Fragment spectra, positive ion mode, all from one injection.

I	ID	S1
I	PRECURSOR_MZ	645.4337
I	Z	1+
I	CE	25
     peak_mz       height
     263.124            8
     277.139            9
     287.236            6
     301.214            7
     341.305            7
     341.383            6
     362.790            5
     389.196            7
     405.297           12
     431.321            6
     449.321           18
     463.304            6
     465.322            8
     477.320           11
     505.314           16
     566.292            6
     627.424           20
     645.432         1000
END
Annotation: Best ion formula, uncertain: C36H62NaO8+. This ion alone may not settle the call. Retention 309 s.
Assigned peaks: 645.432 = C36H62NaO8+ precursor | 627.424 = C36H60NaO7+ loss of H2O | 505.314 = C27H46NaO7+ loss of C9H16O | 463.304 = C25H44NaO6+ loss of C11H18O2 | 405.297 = C23H42NaO4+ | 389.196 = C20H30NaO6+ | 341.305 = C21H41O3+ | 301.214 = C18H30NaO2+ | 287.236 = C18H32NaO+

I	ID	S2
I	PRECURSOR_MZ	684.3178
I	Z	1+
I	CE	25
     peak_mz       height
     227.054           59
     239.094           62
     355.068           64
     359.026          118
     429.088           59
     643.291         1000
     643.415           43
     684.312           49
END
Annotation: Best ion formula, uncertain: C29H46N7O12+. This spectrum alone may not be enough to confirm it. Retention 299 s.

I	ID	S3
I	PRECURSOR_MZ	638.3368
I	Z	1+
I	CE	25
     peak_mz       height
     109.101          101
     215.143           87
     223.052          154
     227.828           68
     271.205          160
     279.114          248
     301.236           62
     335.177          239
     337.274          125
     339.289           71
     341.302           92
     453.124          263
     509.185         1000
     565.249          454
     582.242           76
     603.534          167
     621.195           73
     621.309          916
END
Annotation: Best ion formula, uncertain: C33H54NO7P2+. Retention 310 s.
Structure candidates for C33H50O7P2 [M+NH4]+, most likely first: CC(C)(C)c1ccc(OP2OCC3(CO2)COP(=O)(Oc2ccc(C(C)(C)C)cc2C(C)(C)C)OC3)c(C(C)(C)C)c1: 0.39 | none of these: 0.61
Assigned peaks: 621.309 = C33H51O7P2+ loss of NH3 | 565.249 = C29H43O7P2+ loss of C4H11N | 509.185 = C25H35O7P2+ loss of C8H19N | 453.124 = C21H27O7P2+ loss of C12H27N | 339.289 = C21H39O3+ | 337.274 = C21H37O3+ | 279.114 = C8H25O6P2+ | 271.205 = C19H27O+ | 223.052 = C11H12O3P+ | 215.143 = C15H19O+ | 109.101 = C8H13+

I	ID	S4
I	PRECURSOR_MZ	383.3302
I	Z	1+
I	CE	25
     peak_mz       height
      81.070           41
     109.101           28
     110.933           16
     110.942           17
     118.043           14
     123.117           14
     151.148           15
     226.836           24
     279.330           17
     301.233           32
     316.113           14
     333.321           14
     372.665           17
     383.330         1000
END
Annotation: Best ion formula, uncertain: C27H43O+. Retention 304 s.

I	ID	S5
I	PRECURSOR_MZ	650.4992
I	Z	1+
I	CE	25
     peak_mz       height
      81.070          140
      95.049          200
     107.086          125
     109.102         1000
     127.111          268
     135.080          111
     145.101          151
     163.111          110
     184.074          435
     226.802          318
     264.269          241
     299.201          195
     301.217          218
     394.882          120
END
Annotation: Low-mass fragments fit 145.101 C11H13+, 109.102 C8H13+, 107.086 C8H11+, 95.049 C6H7O+, 81.070 C6H9+. Retention 313 s.

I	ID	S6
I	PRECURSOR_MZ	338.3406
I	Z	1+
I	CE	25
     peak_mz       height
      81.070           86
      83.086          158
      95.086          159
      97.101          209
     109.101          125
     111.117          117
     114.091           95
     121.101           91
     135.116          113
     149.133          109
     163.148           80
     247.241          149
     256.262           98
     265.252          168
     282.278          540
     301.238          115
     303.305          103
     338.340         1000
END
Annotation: Precursor loses H2O + NH3 to 303.305, C4H8 to 282.278. Low-mass fragments fit 121.101 C9H13+, 111.117 C8H15+, 109.101 C8H13+, 97.101 C7H13+, 95.086 C7H11+, 83.086 C6H11+, 81.070 C6H9+. Retention 303 s.

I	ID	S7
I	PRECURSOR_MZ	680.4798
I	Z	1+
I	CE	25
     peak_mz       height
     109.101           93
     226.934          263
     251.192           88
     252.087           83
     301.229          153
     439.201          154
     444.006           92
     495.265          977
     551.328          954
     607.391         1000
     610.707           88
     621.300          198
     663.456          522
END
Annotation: [M+NH4]+ of C42H63O4P; probably Tris(2,4-di-tert-butylphenyl)phosphate, CC(C)(C)c1ccc(OP(=O)(Oc2ccc(C(C)(C)C)cc2C(C)(C)C)Oc2ccc(C(C)(C)C)cc2C(C)(C)C)c(C(C)(C)C)c1 or a near isomer. Likely class: Organic phosphoric acids and derivatives. Retention 311 s.
Structure candidates for C42H63O4P [M+NH4]+, most likely first: Tris(2,4-di-tert-butylphenyl)phosphate, CC(C)(C)c1ccc(OP(=O)(Oc2ccc(C(C)(C)C)cc2C(C)(C)C)Oc2ccc(C(C)(C)C)cc2C(C)(C)C)c(C(C)(C)C)c1: 0.35 | tris(3,5-ditert-butylphenyl) phosphate, CC(C)(C)c1cc(OP(=O)(Oc2cc(C(C)(C)C)cc(C(C)(C)C)c2)Oc2cc(C(C)(C)C)cc(C(C)(C)C)c2)cc(C(C)(C)C)c1: 0.04 | none of these: 0.61
Assigned peaks: 663.456 = C42H64O4P+ loss of NH3 | 607.391 = C38H56O4P+ loss of C4H11N | 551.328 = C34H48O4P+ loss of C8H19N | 495.265 = C30H40O4P+ loss of C12H27N | 109.101 = C8H13+

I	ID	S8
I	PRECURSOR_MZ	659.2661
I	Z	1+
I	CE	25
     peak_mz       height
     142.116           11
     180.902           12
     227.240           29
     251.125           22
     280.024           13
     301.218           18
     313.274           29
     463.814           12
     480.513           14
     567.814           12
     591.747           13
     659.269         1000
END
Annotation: The ion is C33H50KO7P2+. This ion alone may not settle the call. Retention 299 s.

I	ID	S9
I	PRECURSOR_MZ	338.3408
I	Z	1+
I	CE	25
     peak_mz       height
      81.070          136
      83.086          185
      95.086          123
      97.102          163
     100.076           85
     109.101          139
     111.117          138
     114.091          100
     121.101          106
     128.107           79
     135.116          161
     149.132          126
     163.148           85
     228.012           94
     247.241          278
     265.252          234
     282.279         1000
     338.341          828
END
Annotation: Ion C22H44NO+, likely [M+H]+ of C22H43NO; structure open. Retention 295 s.
Structure candidates for C22H43NO [M+H]+, most likely first: N-tert-butyloctadec-9-enamide, CCCCCCCCC=CCCCCCCCC(=O)NC(C)(C)C: 0.12 | none of these: 0.88
Assigned peaks: 338.341 = C22H44NO+ precursor | 282.279 = C18H36NO+ loss of C4H8 | 163.148 = C12H19+ loss of C10H25NO | 149.132 = C11H17+ loss of C11H27NO | 135.116 = C10H15+ | 128.107 = C7H14NO+ | 121.101 = C9H13+ | 114.091 = C6H12NO+ | 111.117 = C8H15+ | 109.101 = C8H13+ | 100.076 = C5H10NO+ | 97.102 = C7H13+ | 95.086 = C7H11+ | 83.086 = C6H11+ | 81.070 = C6H9+

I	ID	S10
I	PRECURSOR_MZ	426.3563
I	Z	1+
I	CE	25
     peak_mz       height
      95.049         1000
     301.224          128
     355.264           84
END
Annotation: The ion is C25H48NO4+. Likely class: Fatty Acyls. This scan alone may not settle the call. Retention 300 s.
Assigned peaks: 95.049 = C6H7O+

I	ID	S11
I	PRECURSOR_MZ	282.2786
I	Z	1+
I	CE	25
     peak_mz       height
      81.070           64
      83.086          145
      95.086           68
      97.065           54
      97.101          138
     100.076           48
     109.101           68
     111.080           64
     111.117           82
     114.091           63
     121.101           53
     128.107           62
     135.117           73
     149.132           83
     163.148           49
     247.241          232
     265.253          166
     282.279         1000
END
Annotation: The ion is C18H36NO+. Likely class: Fatty Acyls. Retention 304 s.
Assigned peaks: 282.279 = C18H36NO+ precursor | 265.253 = C18H33O+ loss of NH3 | 149.132 = C11H17+ loss of C7H19NO | 135.117 = C10H15+ loss of C8H21NO | 128.107 = C7H14NO+ loss of C11H22 | 121.101 = C9H13+ loss of C9H23NO | 114.091 = C6H12NO+ loss of C12H24 | 111.117 = C8H15+ loss of C10H21NO | 111.080 = C7H11O+ loss of C11H25N | 109.101 = C8H13+ loss of C10H23NO | 100.076 = C5H10NO+ loss of C13H26 | 97.101 = C7H13+ loss of C11H23NO | 97.065 = C6H9O+ loss of C12H27N | 95.086 = C7H11+ loss of C11H25NO | 83.086 = C6H11+ loss of C12H25NO | 81.070 = C6H9+

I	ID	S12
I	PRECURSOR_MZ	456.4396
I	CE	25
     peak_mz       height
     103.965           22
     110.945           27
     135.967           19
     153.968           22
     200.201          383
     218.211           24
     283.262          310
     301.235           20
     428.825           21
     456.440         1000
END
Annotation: The ion is C28H58NO3+. This scan alone may not settle the call. Retention 296 s.
Assigned peaks: 456.440 = C28H58NO3+ precursor | 200.201 = C12H26NO+

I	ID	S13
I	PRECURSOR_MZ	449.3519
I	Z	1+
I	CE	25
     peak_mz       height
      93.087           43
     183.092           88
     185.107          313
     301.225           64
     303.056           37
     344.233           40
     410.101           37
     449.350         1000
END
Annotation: Ranked ion formulas (unconfirmed): C30H45N2O+ (45% of fragment height). If right, neutral C30H44N2O, [M+H]+. Assuming C30H45N2O+: peaks explained: 185.107 C12H13N2+, 183.092 C12H11N2+. Retention 303 s.

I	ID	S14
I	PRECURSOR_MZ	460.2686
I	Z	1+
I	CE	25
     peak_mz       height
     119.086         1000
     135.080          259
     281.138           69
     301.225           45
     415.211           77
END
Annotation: Ranked ion formulas (unconfirmed): C26H38NO6+ (88% of fragment height). Assuming C26H38NO6+: peaks explained: 415.211 C24H31O6+, 281.138 C15H21O5+, 135.080 C9H11O+, 119.086 C9H11+. Retention 313 s.

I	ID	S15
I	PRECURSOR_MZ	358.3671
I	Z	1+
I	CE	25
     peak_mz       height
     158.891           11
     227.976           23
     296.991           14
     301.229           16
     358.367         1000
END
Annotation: Best ion formula, uncertain: C22H48NO2+. Retention 310 s.

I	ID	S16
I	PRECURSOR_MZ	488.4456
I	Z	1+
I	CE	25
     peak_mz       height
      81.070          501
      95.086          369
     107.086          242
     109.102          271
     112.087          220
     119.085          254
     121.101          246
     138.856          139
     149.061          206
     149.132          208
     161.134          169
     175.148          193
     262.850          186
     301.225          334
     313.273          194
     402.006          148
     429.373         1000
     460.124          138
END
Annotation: Best ion formula, uncertain: C32H58NO2+. Retention 314 s.
Assigned peaks: 429.373 = C29H49O2+ loss of C3H9N | 175.148 = C13H19+ | 161.134 = C12H17+ | 149.132 = C11H17+ | 149.061 = C9H9O2+ | 121.101 = C9H13+ | 119.085 = C9H11+ | 109.102 = C8H13+ | 107.086 = C8H11+ | 95.086 = C7H11+ | 81.070 = C6H9+

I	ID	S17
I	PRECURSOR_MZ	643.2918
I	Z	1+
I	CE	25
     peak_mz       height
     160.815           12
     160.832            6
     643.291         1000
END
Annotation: The ion is C33H50NaO7P2+. This ion alone may not settle the call. Retention 298 s.

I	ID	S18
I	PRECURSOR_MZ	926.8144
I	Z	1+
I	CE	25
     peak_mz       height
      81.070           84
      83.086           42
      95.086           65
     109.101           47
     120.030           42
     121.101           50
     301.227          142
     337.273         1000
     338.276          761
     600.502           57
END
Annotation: Best ion formula, uncertain: C59H108NO6+. Retention 301 s.

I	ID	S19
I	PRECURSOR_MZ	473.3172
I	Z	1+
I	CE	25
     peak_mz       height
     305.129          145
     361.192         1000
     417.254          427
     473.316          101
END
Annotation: Ranked ion formulas (unconfirmed): C31H41N2O2+ (90% of fragment height). Retention 312 s.

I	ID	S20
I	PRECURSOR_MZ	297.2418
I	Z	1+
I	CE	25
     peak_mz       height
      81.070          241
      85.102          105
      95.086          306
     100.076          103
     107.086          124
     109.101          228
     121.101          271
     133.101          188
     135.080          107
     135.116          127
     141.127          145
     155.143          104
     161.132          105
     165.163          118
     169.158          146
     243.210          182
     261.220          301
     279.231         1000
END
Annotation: The ion is C18H33O3+. Retention 314 s.
Assigned peaks: 169.158 = C11H21O+ loss of C7H12O2 | 165.163 = C12H21+ loss of C6H12O3 | 155.143 = C10H19O+ loss of C8H14O2 | 141.127 = C9H17O+ loss of C9H16O2 | 135.116 = C10H15+ loss of C8H18O3 | 135.080 = C9H11O+ loss of C9H22O2 | 133.101 = C10H13+ loss of C8H20O3 | 121.101 = C9H13+ loss of C9H20O3 | 109.101 = C8H13+ loss of C10H20O3 | 107.086 = C8H11+ loss of C10H22O3 | 95.086 = C7H11+ | 85.102 = C6H13+ | 81.070 = C6H9+

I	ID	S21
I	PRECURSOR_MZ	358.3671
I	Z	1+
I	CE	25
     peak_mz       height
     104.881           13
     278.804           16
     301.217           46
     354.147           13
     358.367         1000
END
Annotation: Best ion formula, uncertain: C22H48NO2+. Retention 299 s.

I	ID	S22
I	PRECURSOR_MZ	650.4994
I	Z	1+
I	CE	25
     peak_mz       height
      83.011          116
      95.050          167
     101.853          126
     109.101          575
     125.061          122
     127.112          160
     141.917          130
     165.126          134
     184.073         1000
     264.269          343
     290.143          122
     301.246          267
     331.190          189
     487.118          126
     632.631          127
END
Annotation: Low-mass fragments fit 125.061 C7H9O2+, 109.101 C8H13+, 95.050 C6H7O+. Retention 305 s.

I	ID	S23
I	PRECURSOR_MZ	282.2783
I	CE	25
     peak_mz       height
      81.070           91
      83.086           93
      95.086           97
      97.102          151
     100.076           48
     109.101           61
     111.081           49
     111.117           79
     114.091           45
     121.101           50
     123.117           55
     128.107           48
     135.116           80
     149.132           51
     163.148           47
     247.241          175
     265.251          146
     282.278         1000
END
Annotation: The ion is C18H36NO+. Likely class: Fatty Acyls. Retention 296 s.
Assigned peaks: 282.278 = C18H36NO+ precursor | 149.132 = C11H17+ loss of C7H19NO | 135.116 = C10H15+ loss of C8H21NO | 128.107 = C7H14NO+ loss of C11H22 | 123.117 = C9H15+ loss of C9H21NO | 121.101 = C9H13+ loss of C9H23NO | 114.091 = C6H12NO+ loss of C12H24 | 111.117 = C8H15+ loss of C10H21NO | 111.081 = C7H11O+ loss of C11H25N | 109.101 = C8H13+ loss of C10H23NO | 100.076 = C5H10NO+ loss of C13H26 | 97.102 = C7H13+ loss of C11H23NO | 95.086 = C7H11+ loss of C11H25NO | 83.086 = C6H11+ loss of C12H25NO | 81.070 = C6H9+

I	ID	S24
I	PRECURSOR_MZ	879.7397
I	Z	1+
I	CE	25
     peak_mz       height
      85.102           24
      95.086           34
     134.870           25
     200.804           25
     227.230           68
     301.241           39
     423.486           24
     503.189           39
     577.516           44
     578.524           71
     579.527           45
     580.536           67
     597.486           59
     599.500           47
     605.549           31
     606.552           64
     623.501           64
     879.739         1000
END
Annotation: The ion is C55H100NaO6+. This scan alone may not settle the call. Retention 297 s.

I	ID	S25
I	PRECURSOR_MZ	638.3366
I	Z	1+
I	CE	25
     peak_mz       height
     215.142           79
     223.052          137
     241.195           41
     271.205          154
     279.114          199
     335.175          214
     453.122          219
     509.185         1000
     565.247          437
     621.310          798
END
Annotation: Best ion formula, uncertain: C33H54NO7P2+. Retention 303 s.
Structure candidates for C33H50O7P2 [M+NH4]+, most likely first: CC(C)(C)c1ccc(OP2OCC3(CO2)COP(=O)(Oc2ccc(C(C)(C)C)cc2C(C)(C)C)OC3)c(C(C)(C)C)c1: 0.39 | none of these: 0.61
Assigned peaks: 621.310 = C33H51O7P2+ loss of NH3 | 565.247 = C29H43O7P2+ loss of C4H11N | 509.185 = C25H35O7P2+ loss of C8H19N | 453.122 = C21H27O7P2+ loss of C12H27N | 335.175 = C12H33O6P2+ | 241.195 = C18H25+ | 223.052 = C11H12O3P+

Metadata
Organism or sample type: Mus musculus
Instrument: Thermo Q Exactive Plus Orbitrap
Sample: material: liver; treatment: 24 h fasting then N-acetylcysteine; time: 3 h NAC; genotype: wild type; method: positive mode, reversed phase C18; chromatography: Reversed phase; ACQUITY UPLC CSH C18 (100 x 2.1mm,1.7um)
Data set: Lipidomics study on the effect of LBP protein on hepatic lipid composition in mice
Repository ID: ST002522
